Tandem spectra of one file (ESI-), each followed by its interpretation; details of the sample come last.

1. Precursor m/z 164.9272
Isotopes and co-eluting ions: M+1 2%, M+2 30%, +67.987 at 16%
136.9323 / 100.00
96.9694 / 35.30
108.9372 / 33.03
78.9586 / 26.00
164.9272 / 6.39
Likely inorganic or metal-containing ion. It comes off at 590 s. Collision energy 40.

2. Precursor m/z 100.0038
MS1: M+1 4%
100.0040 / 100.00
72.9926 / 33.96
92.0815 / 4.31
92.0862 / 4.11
The ion is C3H2NO3-. This scan alone may not settle the call. It comes off at 586 s. Collision energy 40.
Fragment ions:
72.9926 C2HO3- (loss of HCN)
100.0040 C3H2NO3- precursor

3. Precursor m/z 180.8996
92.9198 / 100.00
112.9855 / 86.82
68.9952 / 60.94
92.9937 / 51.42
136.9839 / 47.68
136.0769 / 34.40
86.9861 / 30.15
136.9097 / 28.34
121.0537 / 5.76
Likely inorganic or metal-containing ion. The spectrum may be mixed. It comes off at 588 s. Collision energy 40.

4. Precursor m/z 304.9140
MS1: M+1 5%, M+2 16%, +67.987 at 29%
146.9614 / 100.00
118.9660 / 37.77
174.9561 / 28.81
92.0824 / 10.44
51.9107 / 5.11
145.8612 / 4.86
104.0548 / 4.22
Likely inorganic or metal-containing ion. It comes off at 580 s. Collision energy 40.

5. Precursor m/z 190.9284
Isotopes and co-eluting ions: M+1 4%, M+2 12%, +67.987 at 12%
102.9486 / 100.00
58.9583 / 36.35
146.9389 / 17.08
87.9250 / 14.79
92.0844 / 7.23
Likely inorganic or metal-containing ion. It comes off at 585 s. Collision energy 40.

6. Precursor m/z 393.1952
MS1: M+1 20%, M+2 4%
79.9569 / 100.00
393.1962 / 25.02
Likely formula C18H34O7S ([M-H]-, ion C18H33O7S-). It comes off at 586 s. Collision energy 40.

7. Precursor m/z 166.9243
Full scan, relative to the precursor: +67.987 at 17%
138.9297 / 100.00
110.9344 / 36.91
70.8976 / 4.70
Likely inorganic or metal-containing ion. It comes off at 587 s. Collision energy 40.

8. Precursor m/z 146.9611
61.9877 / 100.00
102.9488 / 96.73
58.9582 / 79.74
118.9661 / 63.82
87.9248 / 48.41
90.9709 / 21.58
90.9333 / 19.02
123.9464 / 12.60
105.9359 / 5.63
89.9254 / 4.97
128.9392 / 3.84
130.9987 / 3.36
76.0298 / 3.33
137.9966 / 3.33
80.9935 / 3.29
Likely inorganic or metal-containing ion. The spectrum may be mixed. It comes off at 584 s. Collision energy 40.

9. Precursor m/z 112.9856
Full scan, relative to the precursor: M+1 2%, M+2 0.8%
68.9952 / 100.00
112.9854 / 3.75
The ion is C2F3O2-. Class: Carboxylic acids and derivatives. May be an in-source fragment. It comes off at 586 s. Collision energy 40.
Fragment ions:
68.9952 CF3- (loss of CO2)
112.9854 C2F3O2- precursor

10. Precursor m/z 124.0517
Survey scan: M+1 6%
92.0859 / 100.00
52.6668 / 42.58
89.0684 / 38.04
Ion formula probably C5H6N3O-. This ion alone may not settle the call. Much of the strong signal is not assigned to this ion. It comes off at 581 s. Collision energy 40.

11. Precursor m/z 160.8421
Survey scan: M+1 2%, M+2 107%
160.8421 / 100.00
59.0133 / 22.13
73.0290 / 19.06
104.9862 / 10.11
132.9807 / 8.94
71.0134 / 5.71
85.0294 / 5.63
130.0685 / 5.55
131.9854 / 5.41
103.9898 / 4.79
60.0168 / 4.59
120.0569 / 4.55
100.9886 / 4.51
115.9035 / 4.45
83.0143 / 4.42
No annotation. It comes off at 581 s. Collision energy 40.

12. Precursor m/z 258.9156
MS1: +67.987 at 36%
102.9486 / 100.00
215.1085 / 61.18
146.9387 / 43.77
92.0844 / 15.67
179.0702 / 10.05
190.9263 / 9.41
Likely inorganic or metal-containing ion. This scan alone may not settle the call. It comes off at 585 s. Collision energy 40.

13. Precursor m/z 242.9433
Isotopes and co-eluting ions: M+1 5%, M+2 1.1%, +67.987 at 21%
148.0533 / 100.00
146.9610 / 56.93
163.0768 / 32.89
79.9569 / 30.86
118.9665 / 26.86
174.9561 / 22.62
Likely inorganic or metal-containing ion. This scan alone may not settle the call. It comes off at 588 s. Collision energy 40.

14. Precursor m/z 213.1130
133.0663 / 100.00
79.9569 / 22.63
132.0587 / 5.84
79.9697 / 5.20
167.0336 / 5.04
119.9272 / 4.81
Likely formula C11H18O4 ([M-H]-, ion C11H17O4-). The spectrum may be mixed. It comes off at 589 s. Collision energy 40.
Fragment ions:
133.0663 C9H9O- (loss of C2H8O3)

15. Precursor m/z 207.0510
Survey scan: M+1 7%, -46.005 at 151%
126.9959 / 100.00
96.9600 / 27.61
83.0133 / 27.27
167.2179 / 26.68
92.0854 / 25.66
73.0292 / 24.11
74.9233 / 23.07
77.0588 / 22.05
The ion is C7H11O7-. Much of the strong signal is not assigned to this ion. It comes off at 587 s. Collision energy 40.

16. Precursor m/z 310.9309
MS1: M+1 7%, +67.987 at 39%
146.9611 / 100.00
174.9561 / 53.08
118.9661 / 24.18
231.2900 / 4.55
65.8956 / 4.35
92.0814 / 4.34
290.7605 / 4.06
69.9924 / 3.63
Likely inorganic or metal-containing ion. It comes off at 585 s. Collision energy 40.

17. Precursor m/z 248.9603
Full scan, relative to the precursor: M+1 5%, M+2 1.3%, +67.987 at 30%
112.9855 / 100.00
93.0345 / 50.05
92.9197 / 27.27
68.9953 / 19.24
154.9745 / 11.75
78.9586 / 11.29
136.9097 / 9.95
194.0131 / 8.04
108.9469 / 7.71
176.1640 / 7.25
Likely inorganic or metal-containing ion. This scan alone may not settle the call. It comes off at 584 s. Collision energy 40.

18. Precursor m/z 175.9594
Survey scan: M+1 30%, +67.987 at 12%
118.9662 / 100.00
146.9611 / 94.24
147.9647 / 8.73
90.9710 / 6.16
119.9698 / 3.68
Likely inorganic or metal-containing ion. It comes off at 584 s. Collision energy 40.

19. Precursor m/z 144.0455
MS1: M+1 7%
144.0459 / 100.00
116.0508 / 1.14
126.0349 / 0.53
Likely formula C9H7NO ([M-H]-, ion C9H6NO-). It comes off at 583 s. Collision energy 40.
Fragment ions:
116.0508 C8H6N- (loss of CO)
144.0459 C9H6NO- precursor
Ranked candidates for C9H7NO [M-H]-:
Indole-3-carboxaldehyde, O=Cc1c[nH]c2ccccc12 0.16
Benzoylacetonitrile, N#CCC(=O)c1ccccc1 0.08
not listed 0.76

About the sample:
Organism or sample type: Canis lupus familiaris
MS platform: Thermo Q Exactive Orbitrap
Preparation in this study: Serum (100 µL) precipitated with 8:1:1 acetonitrile:methanol:acetone, dried, reconstituted in 0.1% formic acid; reversed-phase C18-PFP UHPLC, Q Exactive Orbitrap, positive and negative ESI separate injections.
Study design: Serum metabolomes of diabetic dogs were compared with breed-matched healthy control dogs to test whether they resemble human type 1 diabetes. Untargeted LC-MS was run in positive and negative ion modes.
Material: serum
This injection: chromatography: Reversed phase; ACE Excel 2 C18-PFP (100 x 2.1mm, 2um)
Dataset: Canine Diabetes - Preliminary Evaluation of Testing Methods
